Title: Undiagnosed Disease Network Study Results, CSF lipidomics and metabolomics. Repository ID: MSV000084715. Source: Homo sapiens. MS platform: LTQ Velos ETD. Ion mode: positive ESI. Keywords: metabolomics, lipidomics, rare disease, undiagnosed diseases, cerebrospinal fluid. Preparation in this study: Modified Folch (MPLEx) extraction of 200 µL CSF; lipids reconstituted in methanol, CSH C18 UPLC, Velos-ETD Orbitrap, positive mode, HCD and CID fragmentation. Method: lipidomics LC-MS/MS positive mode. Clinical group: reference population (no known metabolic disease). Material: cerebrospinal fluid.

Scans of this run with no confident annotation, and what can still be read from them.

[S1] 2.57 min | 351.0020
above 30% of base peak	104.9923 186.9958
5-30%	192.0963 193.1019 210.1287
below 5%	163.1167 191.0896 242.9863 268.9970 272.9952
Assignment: Likely salt cluster ion: C8H12O8Na5+. (p = 0.97)

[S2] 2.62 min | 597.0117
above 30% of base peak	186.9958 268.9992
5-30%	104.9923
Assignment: Likely salt cluster ion: C14H21O14Na8+. (p = 0.94)

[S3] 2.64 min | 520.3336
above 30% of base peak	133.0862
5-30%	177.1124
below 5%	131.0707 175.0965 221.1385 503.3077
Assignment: [M+NH4]+ of C22H46O12, probably undecaethylene glycol, OCCOCCOCCOCCOCCOCCOCCOCCOCCOCCOCCO. Likely class: Organooxygen compounds. (p = 0.87).
Candidates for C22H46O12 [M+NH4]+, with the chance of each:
undecaethylene glycol, OCCOCCOCCOCCOCCOCCOCCOCCOCCOCCOCCO 0.87
something else 0.13
Peak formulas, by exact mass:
131.0707: C6H11O3+
133.0862: C6H13O3+ (piece *CCOCCOCCO)
177.1124: C8H17O4+ (piece *CCOCCOCCOCCO)
503.3077: C22H47O12+ (NH3 lost)

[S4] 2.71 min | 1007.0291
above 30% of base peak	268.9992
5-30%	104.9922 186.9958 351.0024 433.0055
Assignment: Likely salt cluster ion: C24H36O24Na13+. (p = 0.54)

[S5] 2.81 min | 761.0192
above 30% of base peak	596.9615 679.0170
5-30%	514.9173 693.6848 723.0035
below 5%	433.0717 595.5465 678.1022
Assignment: Likely salt cluster ion: C18H27O18Na10+. This scan alone may not settle the call. (p = 0.84)

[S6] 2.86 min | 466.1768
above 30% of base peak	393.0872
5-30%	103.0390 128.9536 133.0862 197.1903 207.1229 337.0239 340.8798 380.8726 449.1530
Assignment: Fragments with one fitting formula: 133.0862 C6H13O3+, 103.0390 C4H7O3+. Commonly read as 133.0862 (polyethylene glycol unit), though other structures fit. No formula scored well. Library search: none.

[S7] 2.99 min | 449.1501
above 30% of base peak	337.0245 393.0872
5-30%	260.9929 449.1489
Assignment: Mass differences fit C4H8 to 393.0872. Candidate ion formulas, none certain: C19H31O8P2+ 0.16. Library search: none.

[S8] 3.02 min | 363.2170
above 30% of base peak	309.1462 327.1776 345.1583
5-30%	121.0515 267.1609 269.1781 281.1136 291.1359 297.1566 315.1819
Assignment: Composition C21H31O5+; not identified further. This scan alone may not settle the call. Some main peaks are unassigned, so the spectrum may be mixed.

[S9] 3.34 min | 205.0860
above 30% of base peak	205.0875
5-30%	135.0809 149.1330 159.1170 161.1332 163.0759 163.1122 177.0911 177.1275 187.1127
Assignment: Ion formula probably C12H13O3+. This scan alone may not settle the call.

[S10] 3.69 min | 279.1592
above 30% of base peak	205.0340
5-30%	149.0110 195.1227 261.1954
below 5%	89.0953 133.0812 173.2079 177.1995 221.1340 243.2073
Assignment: Composition C16H23O4+; not identified further. This scan alone may not settle the call. Some main peaks are unassigned, so the spectrum may be mixed.

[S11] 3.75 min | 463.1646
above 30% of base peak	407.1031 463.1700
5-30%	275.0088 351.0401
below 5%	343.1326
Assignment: Mass differences fit C4H8 to 407.1031. Candidate ion formulas, none certain: C21H27N4O6S+ 0.28; C29H23N2O4+ 0.09. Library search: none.

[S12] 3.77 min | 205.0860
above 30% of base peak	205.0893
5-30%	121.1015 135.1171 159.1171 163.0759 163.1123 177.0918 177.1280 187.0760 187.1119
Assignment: Ion formula probably C12H13O3+.

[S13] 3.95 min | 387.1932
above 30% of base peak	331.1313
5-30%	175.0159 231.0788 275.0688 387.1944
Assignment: Mass differences fit C4H8 to 331.1313. Candidate ion formulas, none certain: C19H32O6P+ 0.56; C24H28NaO3+ 0.09. Top candidate: [M+H]+ of C19H31O6P. If C19H32O6P+: peaks explained: 331.1313 C15H24O6P+, 275.0688 C11H16O6P+, 231.0788 C10H16O4P+, 175.0159 C6H8O4P+. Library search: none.

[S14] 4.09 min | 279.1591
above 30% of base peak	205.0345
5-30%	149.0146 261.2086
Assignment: Composition C16H23O4+; not identified further. This scan alone may not settle the call. Some main peaks are unassigned, so the spectrum may be mixed.

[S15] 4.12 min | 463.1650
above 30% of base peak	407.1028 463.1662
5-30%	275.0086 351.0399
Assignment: Mass differences fit C4H8 to 407.1028. Candidate ion formulas, none certain: C21H27N4O6S+ 0.30; C29H23N2O4+ 0.27. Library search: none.
